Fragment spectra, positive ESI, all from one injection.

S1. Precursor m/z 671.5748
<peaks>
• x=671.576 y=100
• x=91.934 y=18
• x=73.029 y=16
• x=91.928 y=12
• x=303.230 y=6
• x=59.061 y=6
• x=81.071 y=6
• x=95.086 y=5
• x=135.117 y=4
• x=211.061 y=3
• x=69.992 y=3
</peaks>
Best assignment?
The ion is C45H76NaO2+. A better scan would help confirm this. Observed at 1029 s.

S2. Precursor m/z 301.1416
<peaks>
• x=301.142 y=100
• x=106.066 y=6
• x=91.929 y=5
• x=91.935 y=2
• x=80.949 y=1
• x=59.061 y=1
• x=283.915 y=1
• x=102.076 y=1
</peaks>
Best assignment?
Fragments with one fitting formula: 106.066 C7H8N+, 59.061 C2H7N2+. No confident formula. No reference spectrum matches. Observed at 1030 s.

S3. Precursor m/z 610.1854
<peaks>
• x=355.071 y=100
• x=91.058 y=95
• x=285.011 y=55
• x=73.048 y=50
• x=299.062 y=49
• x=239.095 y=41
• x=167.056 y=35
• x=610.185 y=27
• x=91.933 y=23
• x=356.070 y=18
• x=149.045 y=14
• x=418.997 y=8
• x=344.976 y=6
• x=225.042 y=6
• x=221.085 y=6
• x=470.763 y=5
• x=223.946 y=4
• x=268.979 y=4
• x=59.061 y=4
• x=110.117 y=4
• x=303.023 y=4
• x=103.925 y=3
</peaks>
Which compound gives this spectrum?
Likely siloxane background ion. Estimated probability 0.95. Observed at 1032 s.

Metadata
Sample origin: Homo sapiens
Mass spectrometer: Q-Exactive
Preparation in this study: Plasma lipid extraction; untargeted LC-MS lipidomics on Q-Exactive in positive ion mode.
Material: plasma
Method: positive mode LC-MS, Q-Exactive
Clinical group: early-stage lung cancer
Project: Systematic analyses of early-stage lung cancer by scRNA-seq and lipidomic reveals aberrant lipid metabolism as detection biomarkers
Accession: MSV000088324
